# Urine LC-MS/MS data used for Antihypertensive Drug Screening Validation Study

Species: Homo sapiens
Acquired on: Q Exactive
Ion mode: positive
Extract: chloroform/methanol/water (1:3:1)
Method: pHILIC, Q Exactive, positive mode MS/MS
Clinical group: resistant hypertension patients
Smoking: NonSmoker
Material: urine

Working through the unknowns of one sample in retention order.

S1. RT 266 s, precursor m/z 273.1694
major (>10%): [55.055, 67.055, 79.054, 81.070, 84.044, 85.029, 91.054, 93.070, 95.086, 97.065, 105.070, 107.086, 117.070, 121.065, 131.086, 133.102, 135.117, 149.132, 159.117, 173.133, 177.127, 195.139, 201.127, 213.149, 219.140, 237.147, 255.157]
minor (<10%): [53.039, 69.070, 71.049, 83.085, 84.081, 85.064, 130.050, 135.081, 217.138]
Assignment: By mass alone: 159.117 C12H15+, 135.117 C10H15+, 131.086 C10H11+, 117.070 C9H9+, 107.086 C8H11+, 105.070 C8H9+, 97.065 C6H9O+, 95.086 C7H11+, 93.070 C7H9+, 85.064 C5H9O+, 85.029 C4H5O2+, 84.081 C5H10N+, 84.044 C4H6NO+, 83.085 C6H11+, 81.070 C6H9+, 79.054 C6H7+, 71.049 C4H7O+, 69.070 C5H9+, 67.055 C5H7+, 53.039 C4H5+. Formula: undetermined. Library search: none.

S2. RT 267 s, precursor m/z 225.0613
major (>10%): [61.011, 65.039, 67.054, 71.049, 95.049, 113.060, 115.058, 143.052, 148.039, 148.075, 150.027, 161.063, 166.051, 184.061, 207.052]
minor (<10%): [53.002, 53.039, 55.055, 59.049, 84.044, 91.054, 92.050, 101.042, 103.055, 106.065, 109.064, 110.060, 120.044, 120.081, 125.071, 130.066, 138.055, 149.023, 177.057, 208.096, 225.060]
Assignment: By mass alone: 106.065 C7H8N+, 84.044 C4H6NO+. Formula: undetermined. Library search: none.

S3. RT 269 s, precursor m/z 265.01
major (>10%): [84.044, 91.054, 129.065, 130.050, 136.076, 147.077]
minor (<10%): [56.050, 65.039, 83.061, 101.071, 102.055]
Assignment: By mass alone: 129.065 C5H9N2O2+, 65.039 C5H5+, 56.050 C3H6N+. Formula: undetermined. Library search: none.

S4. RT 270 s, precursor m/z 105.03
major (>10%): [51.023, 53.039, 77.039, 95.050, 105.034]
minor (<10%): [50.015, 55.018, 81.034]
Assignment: By mass alone: 81.034 C5H5O+, 53.039 C4H5+, 51.023 C4H3+. Formula: undetermined. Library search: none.

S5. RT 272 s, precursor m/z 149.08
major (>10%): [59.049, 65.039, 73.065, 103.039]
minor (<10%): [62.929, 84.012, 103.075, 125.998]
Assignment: By mass alone: 103.039 C4H7O3+, 73.065 C4H9O+, 59.049 C3H7O+. Formula: undetermined. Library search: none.

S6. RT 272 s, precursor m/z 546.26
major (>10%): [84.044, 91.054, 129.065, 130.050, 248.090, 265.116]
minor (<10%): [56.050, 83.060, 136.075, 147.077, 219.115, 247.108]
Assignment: By mass alone: 147.077 C5H11N2O3+, 136.075 C8H10NO+, 130.050 C5H8NO3+, 129.065 C5H9N2O2+, 91.054 C7H7+, 84.044 C4H6NO+, 83.060 C4H7N2+. Commonly read as 91.054 (benzyl or tropylium), 84.044 (glutamate or glutamine fragment), though other structures fit. Formula: undetermined. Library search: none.

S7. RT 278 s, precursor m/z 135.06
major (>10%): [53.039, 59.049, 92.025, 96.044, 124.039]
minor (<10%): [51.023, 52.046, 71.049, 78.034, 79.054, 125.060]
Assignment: By mass alone: 71.049 C4H7O+, 59.049 C3H7O+. Formula: undetermined. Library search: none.

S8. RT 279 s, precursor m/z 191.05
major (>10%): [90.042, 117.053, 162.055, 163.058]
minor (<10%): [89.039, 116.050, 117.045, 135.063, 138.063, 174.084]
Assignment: By mass alone: 116.050 C8H6N+. Formula: undetermined. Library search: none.

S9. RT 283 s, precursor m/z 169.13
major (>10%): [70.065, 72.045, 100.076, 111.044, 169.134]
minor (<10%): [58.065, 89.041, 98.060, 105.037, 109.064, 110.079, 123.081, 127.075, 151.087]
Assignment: Formula: undetermined. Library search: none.

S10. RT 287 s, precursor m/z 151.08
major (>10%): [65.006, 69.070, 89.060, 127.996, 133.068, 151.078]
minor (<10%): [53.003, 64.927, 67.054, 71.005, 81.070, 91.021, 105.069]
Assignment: By mass alone: 89.060 C4H9O2+. Commonly read as 89.060 (polyethylene glycol unit), though other structures fit. Formula: undetermined. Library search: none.

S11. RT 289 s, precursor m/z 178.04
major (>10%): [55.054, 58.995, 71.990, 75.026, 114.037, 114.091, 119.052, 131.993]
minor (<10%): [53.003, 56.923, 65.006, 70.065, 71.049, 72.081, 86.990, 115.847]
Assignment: Formula: undetermined. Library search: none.

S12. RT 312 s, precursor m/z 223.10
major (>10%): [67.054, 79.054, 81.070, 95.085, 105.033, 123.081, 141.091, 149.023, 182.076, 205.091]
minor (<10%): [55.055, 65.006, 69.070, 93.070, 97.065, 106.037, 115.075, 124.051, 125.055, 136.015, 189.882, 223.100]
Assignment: By mass alone: 95.085 C7H11+, 81.070 C6H9+, 79.054 C6H7+, 67.054 C5H7+. Formula: undetermined. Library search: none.

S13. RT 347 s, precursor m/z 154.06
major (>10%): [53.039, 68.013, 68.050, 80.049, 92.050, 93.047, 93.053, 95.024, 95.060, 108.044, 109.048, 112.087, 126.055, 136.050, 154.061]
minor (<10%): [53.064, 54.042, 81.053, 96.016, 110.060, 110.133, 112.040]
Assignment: By mass alone: 126.055 C6H8NO2+, 112.040 C5H6NO2+, 110.060 C6H8NO+, 108.044 C6H6NO+, 95.060 C5H7N2+, 95.024 C4H3N2O+, 80.049 C5H6N+, 68.050 C4H6N+, 68.013 C3H2NO+, 53.039 C4H5+. Formula: undetermined. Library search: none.

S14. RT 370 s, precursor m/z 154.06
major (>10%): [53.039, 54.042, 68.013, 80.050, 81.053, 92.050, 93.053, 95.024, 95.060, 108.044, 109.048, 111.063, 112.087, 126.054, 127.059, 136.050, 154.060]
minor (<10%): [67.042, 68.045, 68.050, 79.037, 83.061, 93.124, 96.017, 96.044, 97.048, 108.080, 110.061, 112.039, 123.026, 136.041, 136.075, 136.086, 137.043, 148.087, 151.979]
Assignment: By mass alone: 108.044 C6H6NO+, 95.060 C5H7N2+, 95.024 C4H3N2O+, 80.050 C5H6N+, 68.050 C4H6N+, 68.013 C3H2NO+, 53.039 C4H5+. Formula: undetermined. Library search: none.

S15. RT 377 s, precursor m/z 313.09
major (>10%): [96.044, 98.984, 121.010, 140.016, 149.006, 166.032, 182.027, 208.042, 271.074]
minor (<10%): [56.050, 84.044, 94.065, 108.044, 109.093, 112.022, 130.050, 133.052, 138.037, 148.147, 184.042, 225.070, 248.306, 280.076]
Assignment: By mass alone: 108.044 C6H6NO+, 96.044 C5H6NO+, 94.065 C6H8N+. Formula: undetermined. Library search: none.

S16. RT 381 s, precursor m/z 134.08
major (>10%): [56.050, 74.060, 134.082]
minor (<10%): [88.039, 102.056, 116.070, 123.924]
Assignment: By mass alone: 74.060 C3H8NO+, 56.050 C3H6N+. Formula: undetermined. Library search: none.
